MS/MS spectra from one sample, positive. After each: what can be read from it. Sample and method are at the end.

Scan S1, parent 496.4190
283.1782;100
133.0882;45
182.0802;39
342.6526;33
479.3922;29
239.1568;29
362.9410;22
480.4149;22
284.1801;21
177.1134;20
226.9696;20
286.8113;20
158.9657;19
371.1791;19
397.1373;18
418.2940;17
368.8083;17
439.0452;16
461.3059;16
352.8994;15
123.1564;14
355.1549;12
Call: Ion formula probably C26H58NO7+. This scan alone may not settle the call. Some main peaks are unassigned, so the spectrum may be mixed. Eluted at 7.5 min.

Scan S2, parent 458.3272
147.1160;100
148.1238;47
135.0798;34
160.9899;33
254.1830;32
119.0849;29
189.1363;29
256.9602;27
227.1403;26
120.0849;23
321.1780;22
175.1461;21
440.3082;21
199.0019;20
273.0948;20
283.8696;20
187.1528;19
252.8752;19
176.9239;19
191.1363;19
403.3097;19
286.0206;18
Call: Ion formula probably C28H44NO4+. Some main peaks are unassigned, so the spectrum may be mixed. Eluted at 8.1 min.

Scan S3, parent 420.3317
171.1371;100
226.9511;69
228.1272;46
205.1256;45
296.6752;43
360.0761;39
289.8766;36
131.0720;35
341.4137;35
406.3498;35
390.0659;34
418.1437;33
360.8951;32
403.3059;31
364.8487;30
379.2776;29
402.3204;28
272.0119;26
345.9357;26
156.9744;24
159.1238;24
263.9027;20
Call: Ion formula probably C22H46NO6+. This scan alone may not settle the call. Some main peaks are unassigned, so the spectrum may be mixed. Eluted at 7.7 min.

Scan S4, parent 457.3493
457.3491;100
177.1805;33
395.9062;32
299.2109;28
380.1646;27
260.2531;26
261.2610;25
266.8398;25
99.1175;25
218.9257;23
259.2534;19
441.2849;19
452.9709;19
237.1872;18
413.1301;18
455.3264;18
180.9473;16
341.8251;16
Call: Ion formula C24H50NaO6+; adduct and structure open. This ion alone may not settle the call. Some main peaks are unassigned, so the spectrum may be mixed. Eluted at 7.7 min.

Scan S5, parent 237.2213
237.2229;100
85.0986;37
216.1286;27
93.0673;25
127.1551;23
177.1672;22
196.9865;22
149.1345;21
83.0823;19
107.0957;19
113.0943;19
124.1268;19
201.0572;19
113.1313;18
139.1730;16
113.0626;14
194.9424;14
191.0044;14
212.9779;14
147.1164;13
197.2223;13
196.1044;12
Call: Ion formula C16H29O+; adduct and structure open. This scan alone may not settle the call. Some main peaks are unassigned, so the spectrum may be mixed. Eluted at 7.5 min.

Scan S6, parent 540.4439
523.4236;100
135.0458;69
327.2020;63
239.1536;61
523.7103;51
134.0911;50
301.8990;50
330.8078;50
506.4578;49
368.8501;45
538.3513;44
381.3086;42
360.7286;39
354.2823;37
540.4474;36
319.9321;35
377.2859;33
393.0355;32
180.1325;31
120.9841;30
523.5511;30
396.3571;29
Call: Ion formula probably C28H62NO8+. This scan alone may not settle the call. Some main peaks are unassigned, so the spectrum may be mixed. Eluted at 7.6 min.

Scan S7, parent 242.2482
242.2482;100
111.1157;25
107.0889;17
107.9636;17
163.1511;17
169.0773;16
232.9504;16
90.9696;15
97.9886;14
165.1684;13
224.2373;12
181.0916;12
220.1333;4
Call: Mass differences fit H2O to 224.2373. By mass alone: 111.1157 C8H15+. Eluted at 7.9 min.

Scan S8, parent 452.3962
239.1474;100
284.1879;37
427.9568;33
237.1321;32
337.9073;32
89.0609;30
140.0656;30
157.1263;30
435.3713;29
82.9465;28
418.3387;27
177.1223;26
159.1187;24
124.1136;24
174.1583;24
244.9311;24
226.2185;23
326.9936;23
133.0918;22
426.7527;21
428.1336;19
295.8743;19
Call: Ion formula probably C24H54NO6+. This scan alone may not settle the call. Some main peaks are unassigned, so the spectrum may be mixed. Eluted at 7.6 min.

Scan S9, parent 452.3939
239.1495;100 C10H23O6+
133.0856;42
435.3667;37 C24H51O6+
240.1479;23
241.1532;20
132.9862;15
245.0929;15
364.8447;15
89.0599;15
151.0950;13 C6H15O4+
351.1016;13
205.1227;13
436.3719;13
233.0841;12
381.3205;12
211.0616;11
215.1768;11
237.2270;11
302.1617;10
327.1770;10
413.0493;10
268.8342;9
Call: C24H54NO6+; most likely C24H50O6 as [M+NH4]+. No structure assigned. Likely class: Organooxygen compounds. This scan alone may not settle the call. Estimated probability 0.90. Eluted at 7.6 min.
Chance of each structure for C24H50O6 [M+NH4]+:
  CCCCCCCCCCCCCCOCCOCCOCCOCCOCCO 42%
  none of these 58%

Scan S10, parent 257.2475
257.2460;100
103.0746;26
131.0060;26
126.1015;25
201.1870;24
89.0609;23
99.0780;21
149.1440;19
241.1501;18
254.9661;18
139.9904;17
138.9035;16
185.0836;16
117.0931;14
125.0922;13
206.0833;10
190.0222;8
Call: C16H33O2+; most likely C16H32O2 as [M+H]+. No structure assigned. Some main peaks are unassigned, so the spectrum may be mixed. Eluted at 7.9 min.

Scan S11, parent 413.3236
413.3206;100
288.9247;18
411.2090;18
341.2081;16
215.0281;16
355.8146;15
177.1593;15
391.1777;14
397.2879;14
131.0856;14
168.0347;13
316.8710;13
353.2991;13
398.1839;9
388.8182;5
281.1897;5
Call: Ion formula probably C22H46NaO5+. This ion alone may not settle the call. Some main peaks are unassigned, so the spectrum may be mixed. Eluted at 7.6 min.

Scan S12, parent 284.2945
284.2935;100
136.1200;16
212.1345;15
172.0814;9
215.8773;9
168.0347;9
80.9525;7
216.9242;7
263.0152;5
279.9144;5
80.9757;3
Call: Ion formula probably C18H38NO+. Eluted at 8.2 min.

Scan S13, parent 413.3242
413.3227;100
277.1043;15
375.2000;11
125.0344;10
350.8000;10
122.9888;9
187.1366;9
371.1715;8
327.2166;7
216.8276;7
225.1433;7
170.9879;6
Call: Ion formula C22H46NaO5+; adduct and structure open. This ion alone may not settle the call. Eluted at 7.7 min.

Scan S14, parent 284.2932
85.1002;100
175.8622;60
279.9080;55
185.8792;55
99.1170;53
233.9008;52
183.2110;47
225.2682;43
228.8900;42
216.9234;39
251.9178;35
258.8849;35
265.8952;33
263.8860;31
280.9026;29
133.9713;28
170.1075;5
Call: Ion formula C18H38NO+; adduct and structure open. This scan alone may not settle the call. Some main peaks are unassigned, so the spectrum may be mixed. Eluted at 8.3 min.

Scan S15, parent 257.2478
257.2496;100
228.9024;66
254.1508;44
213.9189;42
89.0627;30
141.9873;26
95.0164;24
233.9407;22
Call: Ion formula C16H33O2+; adduct and structure open. This scan alone may not settle the call. Some main peaks are unassigned, so the spectrum may be mixed. Eluted at 8.0 min.

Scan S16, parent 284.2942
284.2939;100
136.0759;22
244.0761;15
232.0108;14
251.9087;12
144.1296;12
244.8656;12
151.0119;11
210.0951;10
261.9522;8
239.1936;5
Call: Ion formula probably C18H38NO+. Eluted at 8.1 min.

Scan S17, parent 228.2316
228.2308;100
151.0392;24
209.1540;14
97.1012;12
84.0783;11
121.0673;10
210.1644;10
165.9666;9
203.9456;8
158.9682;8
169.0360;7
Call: Ion formula probably C14H30NO+. This scan alone may not settle the call. Eluted at 7.6 min.

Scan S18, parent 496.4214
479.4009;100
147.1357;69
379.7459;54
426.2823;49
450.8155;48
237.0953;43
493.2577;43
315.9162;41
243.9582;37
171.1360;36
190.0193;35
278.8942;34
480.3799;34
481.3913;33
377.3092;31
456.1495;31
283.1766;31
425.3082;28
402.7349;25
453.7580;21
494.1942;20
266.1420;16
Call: Ion formula C26H58NO7+; adduct and structure open. This scan alone may not settle the call. Some main peaks are unassigned, so the spectrum may be mixed. Eluted at 7.7 min.

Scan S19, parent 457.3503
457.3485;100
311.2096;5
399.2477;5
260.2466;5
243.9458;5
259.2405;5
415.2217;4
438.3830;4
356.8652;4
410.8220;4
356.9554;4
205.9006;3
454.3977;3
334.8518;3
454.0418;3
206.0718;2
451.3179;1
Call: Ion formula C24H50NaO6+; adduct and structure open. This ion alone may not settle the call. Eluted at 7.7 min.

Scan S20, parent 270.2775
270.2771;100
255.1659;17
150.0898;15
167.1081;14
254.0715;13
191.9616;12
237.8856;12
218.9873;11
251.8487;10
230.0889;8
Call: Ion formula probably C17H36NO+. This scan alone may not settle the call. Eluted at 8.4 min.

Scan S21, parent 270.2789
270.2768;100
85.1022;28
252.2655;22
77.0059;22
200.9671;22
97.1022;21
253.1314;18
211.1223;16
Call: Ion formula probably C17H36NO+. Eluted at 8.4 min.

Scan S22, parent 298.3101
256.2628;100 C16H34NO+
298.3077;34 C19H40NO+ (precursor)
257.2667;26
251.9117;11
84.0800;9 C5H10N+
252.8813;9
126.1258;8
90.9771;8
180.9176;7
184.8900;7
221.2346;7
221.2790;6
275.2605;5
277.2264;5
233.8979;5
258.2649;5
258.2873;5
257.1703;5
Call: C19H40NO+; most likely C19H39NO as [M+H]+. No structure assigned. Estimated probability 0.70. Eluted at 8.3 min.
Chance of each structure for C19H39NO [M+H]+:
  Hexadecanoic acid propylamide, CCCCCCCCCCCCCCCC(=O)NCCC 17%
  Palmitoylisopropylamide, CCCCCCCCCCCCCCCC(=O)NC(C)C 3%
  none of these 80%

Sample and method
Organism listed for the study: Homo sapiens
Mass spectrometer: maXis
Method: UPLC-Q-TOF maXis positive mode
Material: personal beauty product
Data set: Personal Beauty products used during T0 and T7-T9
